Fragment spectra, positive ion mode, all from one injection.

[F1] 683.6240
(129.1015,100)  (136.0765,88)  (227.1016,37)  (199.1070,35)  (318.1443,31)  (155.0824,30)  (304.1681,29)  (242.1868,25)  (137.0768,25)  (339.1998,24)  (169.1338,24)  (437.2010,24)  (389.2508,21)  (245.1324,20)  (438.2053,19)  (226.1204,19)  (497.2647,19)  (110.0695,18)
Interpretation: By mass alone: 169.1338 C9H17N2O+, 136.0765 C8H10NO+. No confident formula. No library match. RT 4.8 min.

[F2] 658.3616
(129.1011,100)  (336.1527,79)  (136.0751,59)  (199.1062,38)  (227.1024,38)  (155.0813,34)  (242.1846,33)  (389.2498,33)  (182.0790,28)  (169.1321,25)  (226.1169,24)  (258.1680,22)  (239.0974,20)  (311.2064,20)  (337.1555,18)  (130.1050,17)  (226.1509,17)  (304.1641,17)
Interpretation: No confident formula. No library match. RT 4.9 min.

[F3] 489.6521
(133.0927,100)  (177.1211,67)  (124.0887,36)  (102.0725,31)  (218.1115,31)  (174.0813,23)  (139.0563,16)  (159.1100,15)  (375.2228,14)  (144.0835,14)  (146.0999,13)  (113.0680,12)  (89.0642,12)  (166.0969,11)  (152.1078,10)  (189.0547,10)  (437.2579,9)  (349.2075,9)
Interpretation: By mass alone: 152.1078 C9H14NO+. No confident formula. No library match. RT 5.3 min.

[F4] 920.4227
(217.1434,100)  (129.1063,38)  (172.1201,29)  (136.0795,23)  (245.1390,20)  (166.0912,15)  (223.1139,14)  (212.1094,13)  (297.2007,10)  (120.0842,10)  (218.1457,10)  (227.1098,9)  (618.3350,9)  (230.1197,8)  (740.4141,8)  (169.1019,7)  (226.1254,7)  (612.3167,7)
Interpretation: By mass alone: 169.1019 C13H13+. No confident formula. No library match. RT 5.3 min.

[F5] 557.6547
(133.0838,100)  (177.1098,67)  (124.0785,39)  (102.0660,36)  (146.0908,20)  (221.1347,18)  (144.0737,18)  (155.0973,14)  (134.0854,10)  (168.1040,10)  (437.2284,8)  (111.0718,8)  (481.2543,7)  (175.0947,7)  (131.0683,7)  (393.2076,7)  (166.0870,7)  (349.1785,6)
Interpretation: By mass alone: 166.0870 C9H12NO2+, 146.0908 C5H12N3O2+. No confident formula. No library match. RT 5.5 min.

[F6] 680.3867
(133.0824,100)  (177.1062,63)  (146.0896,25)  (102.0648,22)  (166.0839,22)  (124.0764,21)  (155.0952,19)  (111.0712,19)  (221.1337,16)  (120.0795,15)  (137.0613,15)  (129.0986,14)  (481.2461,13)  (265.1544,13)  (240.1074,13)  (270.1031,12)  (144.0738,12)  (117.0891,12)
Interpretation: By mass alone: 124.0764 C7H10NO+, 102.0648 C3H8N3O+. No confident formula. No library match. RT 5.7 min.

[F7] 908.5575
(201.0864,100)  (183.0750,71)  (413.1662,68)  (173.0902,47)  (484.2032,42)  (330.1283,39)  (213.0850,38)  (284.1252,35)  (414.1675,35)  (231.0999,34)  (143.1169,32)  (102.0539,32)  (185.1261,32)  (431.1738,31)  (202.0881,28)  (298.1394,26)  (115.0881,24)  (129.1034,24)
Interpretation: By mass alone: 102.0539 C4H8NO2+. No confident formula. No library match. RT 5.9 min.

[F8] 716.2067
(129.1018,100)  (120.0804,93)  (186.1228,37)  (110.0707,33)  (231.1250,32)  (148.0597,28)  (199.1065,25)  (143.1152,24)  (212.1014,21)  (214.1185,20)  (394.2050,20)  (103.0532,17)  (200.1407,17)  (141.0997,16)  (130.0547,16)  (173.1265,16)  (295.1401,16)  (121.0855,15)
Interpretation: By mass alone: 120.0804 C8H10N+. No confident formula. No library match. RT 6.0 min.

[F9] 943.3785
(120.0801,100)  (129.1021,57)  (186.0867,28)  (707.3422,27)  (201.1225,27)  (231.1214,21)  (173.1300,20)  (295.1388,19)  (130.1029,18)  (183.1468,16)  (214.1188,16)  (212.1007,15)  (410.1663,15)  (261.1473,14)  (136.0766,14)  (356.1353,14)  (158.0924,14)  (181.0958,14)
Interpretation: By mass alone: 136.0766 C8H10NO+, 120.0801 C8H10N+. No confident formula. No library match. RT 6.0 min.

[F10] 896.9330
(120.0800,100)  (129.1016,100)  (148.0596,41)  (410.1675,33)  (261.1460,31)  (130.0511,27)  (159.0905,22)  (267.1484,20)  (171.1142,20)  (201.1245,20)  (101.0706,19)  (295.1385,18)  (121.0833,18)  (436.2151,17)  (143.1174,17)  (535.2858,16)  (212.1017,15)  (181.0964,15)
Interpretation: By mass alone: 120.0800 C8H10N+, 101.0706 C4H9N2O+. No confident formula. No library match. RT 6.1 min.

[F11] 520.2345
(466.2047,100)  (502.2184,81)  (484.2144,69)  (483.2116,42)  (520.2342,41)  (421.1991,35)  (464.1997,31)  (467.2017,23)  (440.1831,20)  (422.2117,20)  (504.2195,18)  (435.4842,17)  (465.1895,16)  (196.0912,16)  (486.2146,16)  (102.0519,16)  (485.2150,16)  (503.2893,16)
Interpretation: Losses from the precursor: 2 H2O to 484.2144, 3 H2O to 466.2047. No confident formula. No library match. RT 6.3 min.

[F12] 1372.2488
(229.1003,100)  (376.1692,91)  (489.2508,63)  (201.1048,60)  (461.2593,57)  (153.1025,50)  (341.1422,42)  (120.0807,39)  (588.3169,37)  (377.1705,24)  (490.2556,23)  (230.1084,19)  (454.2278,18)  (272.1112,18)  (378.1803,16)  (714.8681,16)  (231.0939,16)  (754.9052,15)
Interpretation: By mass alone: 153.1025 C8H13N2O+, 120.0807 C8H10N+. No confident formula. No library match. RT 6.4 min.

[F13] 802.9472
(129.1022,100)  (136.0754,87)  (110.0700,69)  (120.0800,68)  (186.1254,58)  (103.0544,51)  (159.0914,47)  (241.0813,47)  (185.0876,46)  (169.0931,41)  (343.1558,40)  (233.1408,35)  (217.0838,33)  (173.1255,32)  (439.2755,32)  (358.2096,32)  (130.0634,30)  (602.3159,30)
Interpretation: By mass alone: 120.0800 C8H10N+, 103.0544 C8H7+. No confident formula. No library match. RT 6.4 min.

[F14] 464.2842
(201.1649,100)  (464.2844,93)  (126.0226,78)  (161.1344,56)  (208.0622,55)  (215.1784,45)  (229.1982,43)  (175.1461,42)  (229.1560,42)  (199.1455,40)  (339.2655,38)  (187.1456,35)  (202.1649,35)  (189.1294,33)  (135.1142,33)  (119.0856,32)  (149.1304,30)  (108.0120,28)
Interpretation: Best ion formula, uncertain: C26H42NO4S+. RT 6.5 min.

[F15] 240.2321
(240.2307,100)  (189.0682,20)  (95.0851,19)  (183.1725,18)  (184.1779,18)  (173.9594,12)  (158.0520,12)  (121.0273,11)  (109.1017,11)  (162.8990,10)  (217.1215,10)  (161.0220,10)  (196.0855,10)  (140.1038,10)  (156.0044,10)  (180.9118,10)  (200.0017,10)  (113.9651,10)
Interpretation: Best ion formula, uncertain: C15H30NO+. RT 6.9 min.

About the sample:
Organism or sample type: Homo sapiens
Mass spectrometer: maXis
Material: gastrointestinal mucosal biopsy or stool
Method: aqueous extract, maXis
Title: Human dataset
Keywords: Human, Gastrointestinal tract
Accession: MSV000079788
